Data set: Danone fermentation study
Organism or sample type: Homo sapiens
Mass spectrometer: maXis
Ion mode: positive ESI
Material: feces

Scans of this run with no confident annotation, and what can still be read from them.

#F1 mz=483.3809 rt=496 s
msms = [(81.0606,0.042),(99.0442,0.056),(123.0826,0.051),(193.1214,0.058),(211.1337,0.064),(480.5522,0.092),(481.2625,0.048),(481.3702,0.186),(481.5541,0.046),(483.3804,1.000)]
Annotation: Best ion formula, uncertain: C32H51O3+. A better scan would help confirm this.

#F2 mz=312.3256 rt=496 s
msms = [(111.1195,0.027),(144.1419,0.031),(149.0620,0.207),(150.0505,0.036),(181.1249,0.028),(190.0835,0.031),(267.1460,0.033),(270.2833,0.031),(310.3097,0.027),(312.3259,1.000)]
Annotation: Best ion formula, uncertain: C20H42NO+. A better scan would help confirm this.

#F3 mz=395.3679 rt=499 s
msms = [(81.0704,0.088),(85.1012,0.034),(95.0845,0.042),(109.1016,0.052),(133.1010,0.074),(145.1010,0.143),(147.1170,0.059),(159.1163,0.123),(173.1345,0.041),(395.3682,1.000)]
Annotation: Best ion formula, uncertain: C29H47+. Class: Steroids and steroid derivatives.
Candidates, with the chance of each: Ikshusterol, CCC(CCC(C)C1CCC2C3C(O)C=C4CC(O)CCC4(C)C3CCC12C)C(C)C as [M+H-2H2O]+ 19% | Stigmast-4-ene-3,6-diol, CCC(CCC(C)C1CCC2C3CC(O)C4=CC(O)CCC4(C)C3CCC12C)C(C)C as [M+H-2H2O]+ 4% | CCC(CCC(C)C1CCC2C3C=CC4=CC=CCC4(C)C3CCC12C)C(C)C as [M+H]+ 4% | other 73%

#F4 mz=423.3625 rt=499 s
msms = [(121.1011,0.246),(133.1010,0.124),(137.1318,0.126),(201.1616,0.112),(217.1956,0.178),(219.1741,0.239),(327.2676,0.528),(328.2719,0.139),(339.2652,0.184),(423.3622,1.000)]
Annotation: Ion C30H47O+, likely [M+H]+ of C30H46O; structure open.

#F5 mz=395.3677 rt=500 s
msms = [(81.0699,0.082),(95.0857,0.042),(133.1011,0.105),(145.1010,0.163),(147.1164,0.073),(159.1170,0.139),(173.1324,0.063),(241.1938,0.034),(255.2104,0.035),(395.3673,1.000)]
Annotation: Main product ions: 159.1170 C12H15+, 145.1010 C11H13+. Best ion formula, uncertain: C29H47+. Class: Steroids and steroid derivatives.
Candidates, with the chance of each: Ikshusterol, CCC(CCC(C)C1CCC2C3C(O)C=C4CC(O)CCC4(C)C3CCC12C)C(C)C as [M+H-2H2O]+ 19% | Stigmast-4-ene-3,6-diol, CCC(CCC(C)C1CCC2C3CC(O)C4=CC(O)CCC4(C)C3CCC12C)C(C)C as [M+H-2H2O]+ 4% | CCC(CCC(C)C1CCC2C3C=CC4=CC=CCC4(C)C3CCC12C)C(C)C as [M+H]+ 4% | other 73%

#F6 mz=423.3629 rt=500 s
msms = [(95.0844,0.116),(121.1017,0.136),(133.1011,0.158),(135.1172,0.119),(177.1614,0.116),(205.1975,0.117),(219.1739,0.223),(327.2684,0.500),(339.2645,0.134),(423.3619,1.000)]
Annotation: Ion C30H47O+, likely [M+H]+ of C30H46O; structure open.

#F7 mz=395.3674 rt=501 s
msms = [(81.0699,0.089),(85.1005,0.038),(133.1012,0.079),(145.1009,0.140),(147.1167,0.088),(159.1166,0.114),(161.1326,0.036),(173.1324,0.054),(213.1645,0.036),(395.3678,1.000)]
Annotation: Best ion formula, uncertain: C29H47+. Class: Steroids and steroid derivatives.
Candidates, with the chance of each: Ikshusterol, CCC(CCC(C)C1CCC2C3C(O)C=C4CC(O)CCC4(C)C3CCC12C)C(C)C as [M+H-2H2O]+ 19% | Stigmast-4-ene-3,6-diol, CCC(CCC(C)C1CCC2C3CC(O)C4=CC(O)CCC4(C)C3CCC12C)C(C)C as [M+H-2H2O]+ 4% | CCC(CCC(C)C1CCC2C3C=CC4=CC=CCC4(C)C3CCC12C)C(C)C as [M+H]+ 4% | other 73%

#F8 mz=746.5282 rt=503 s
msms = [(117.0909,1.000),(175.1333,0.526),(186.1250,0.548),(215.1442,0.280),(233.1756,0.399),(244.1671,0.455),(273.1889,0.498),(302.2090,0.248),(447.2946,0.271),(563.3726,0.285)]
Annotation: Unassigned.

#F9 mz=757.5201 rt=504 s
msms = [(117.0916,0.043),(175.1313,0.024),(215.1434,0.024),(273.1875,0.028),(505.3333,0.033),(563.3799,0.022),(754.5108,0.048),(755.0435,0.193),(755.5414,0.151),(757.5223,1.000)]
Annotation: Low-mass fragments fit 117.0916 C6H13O2+.

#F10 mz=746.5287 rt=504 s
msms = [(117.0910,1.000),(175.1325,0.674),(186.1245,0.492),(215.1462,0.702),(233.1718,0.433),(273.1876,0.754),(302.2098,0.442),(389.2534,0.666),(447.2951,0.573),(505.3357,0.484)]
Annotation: Low-mass fragments fit 117.0910 C6H13O2+.

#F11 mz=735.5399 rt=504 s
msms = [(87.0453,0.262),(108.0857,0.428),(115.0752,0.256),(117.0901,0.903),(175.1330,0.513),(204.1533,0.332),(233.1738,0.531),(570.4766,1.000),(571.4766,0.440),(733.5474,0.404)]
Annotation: Not annotated.

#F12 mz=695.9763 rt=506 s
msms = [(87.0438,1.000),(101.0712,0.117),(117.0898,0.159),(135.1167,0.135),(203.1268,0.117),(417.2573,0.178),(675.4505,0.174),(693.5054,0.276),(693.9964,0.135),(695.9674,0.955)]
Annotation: Low-mass fragments fit 135.1167 C10H15+, 101.0712 C4H9N2O+, 87.0438 C4H7O2+.

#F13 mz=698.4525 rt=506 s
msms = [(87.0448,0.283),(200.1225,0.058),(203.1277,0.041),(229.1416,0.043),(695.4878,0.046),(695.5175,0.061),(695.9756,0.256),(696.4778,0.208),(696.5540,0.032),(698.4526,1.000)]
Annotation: Low-mass fragments fit 87.0448 C4H7O2+.

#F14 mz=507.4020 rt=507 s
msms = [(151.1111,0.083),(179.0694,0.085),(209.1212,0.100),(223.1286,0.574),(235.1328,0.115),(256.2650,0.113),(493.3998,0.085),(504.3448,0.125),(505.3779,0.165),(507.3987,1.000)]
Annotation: Best ion formula, uncertain: C29H56NaO5+. A better scan would help confirm this.

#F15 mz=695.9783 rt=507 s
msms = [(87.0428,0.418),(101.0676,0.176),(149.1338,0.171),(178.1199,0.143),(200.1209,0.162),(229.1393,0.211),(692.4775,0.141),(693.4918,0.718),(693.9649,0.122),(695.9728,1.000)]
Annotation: No confident match or formula.

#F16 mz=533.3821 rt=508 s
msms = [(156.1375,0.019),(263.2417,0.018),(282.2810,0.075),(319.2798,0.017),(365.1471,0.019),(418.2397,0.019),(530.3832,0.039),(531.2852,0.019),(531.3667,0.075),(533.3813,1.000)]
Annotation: Not annotated.

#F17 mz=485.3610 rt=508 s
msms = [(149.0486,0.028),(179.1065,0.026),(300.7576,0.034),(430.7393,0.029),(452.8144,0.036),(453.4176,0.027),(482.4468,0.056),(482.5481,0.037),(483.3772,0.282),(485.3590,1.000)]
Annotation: Best ion formula, uncertain: C29H50NaO4+. This ion alone may not settle the call.

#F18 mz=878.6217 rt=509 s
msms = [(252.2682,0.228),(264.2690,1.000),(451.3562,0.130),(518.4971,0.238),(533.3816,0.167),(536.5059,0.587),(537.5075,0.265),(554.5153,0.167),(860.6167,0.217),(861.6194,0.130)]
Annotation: Tentatively the lipid Hex2Cer 34:1;O3 (C46H87NO14, [M+H]+).

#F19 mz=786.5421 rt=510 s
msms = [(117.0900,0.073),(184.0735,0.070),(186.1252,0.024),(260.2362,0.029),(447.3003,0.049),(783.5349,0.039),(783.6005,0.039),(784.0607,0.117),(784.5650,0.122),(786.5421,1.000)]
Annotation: Best ion formula, uncertain: C46H77NO7P+. A better scan would help confirm this.

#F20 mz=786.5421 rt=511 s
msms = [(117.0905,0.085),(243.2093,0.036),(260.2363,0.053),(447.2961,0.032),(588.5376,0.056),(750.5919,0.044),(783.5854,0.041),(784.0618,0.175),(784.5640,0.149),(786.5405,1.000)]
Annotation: Best ion formula, uncertain: C46H77NO7P+. A better scan would help confirm this.

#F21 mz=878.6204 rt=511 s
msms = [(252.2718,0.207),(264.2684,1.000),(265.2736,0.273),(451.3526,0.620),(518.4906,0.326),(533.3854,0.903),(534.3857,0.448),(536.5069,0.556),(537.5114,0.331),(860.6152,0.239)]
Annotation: Tentatively the lipid Hex2Cer 34:1;O3 (C46H87NO14, [M+H]+).

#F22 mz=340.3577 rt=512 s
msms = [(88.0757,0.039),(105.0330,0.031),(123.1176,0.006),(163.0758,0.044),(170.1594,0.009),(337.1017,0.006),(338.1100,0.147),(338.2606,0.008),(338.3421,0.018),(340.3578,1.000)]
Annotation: Best ion formula, uncertain: C22H46NO+.

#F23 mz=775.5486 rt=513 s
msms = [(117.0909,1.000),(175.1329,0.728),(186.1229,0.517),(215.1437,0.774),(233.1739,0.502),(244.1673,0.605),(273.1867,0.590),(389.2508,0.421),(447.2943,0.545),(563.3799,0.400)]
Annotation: Unknown.

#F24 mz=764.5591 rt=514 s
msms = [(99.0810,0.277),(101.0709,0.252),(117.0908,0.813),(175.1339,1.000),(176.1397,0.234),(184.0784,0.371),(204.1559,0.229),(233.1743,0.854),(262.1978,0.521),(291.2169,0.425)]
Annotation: Best ion formula, uncertain: C44H79NO7P+. A better scan would help confirm this.

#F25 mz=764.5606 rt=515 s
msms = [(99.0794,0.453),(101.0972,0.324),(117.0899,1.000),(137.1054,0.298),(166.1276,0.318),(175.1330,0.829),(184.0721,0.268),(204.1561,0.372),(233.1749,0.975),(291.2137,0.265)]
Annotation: Best ion formula, uncertain: C44H79NO7P+. A better scan would help confirm this.

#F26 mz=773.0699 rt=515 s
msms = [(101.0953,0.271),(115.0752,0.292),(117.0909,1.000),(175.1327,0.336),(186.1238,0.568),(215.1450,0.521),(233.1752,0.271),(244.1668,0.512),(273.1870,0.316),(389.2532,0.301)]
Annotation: Unassigned.

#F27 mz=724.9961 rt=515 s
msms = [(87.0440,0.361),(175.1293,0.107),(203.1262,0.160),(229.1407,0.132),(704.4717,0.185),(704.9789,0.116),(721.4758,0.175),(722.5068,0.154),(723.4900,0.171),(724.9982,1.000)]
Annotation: Low-mass fragments fit 87.0440 C4H7O2+.

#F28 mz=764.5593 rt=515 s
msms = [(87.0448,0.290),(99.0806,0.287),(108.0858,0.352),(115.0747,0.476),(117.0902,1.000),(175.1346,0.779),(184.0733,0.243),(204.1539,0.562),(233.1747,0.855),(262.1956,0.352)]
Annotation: Tentatively the lipid PC 36:4 (C44H80NO8P, [M+H-H2O]+). A better scan would help confirm this.

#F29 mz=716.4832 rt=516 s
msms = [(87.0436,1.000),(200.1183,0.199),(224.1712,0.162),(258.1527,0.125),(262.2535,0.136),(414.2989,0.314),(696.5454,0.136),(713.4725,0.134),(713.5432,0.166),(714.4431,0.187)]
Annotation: Low-mass fragments fit 87.0436 C4H7O2+.

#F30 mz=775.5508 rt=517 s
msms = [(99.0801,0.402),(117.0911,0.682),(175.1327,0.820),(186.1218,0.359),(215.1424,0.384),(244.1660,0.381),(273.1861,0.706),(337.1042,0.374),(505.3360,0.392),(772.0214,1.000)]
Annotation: Low-mass fragments fit 117.0911 C6H13O2+.

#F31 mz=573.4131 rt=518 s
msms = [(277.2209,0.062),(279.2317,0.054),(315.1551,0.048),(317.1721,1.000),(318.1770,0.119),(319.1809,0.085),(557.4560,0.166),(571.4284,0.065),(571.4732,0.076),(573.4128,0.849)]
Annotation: Best ion formula, uncertain: C33H58NaO6+.

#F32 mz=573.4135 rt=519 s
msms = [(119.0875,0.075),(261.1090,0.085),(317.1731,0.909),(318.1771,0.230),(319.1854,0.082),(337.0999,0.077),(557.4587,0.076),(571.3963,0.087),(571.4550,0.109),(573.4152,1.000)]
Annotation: Best ion formula, uncertain: C35H57O6+. A better scan would help confirm this.

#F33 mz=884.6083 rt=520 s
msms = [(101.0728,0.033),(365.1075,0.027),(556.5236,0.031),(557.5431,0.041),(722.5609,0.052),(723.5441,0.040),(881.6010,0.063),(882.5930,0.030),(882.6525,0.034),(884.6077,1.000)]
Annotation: Peaks explained: 723.5441 C42H75O9+, 365.1075 C14H21O11+. Best ion formula, uncertain: C46H87NNaO13+.

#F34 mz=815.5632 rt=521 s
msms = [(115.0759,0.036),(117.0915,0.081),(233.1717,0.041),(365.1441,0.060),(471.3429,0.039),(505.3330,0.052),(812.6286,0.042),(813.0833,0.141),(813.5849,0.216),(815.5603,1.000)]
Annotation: Low-mass fragments fit 117.0915 C6H13O2+, 115.0759 C6H11O2+.
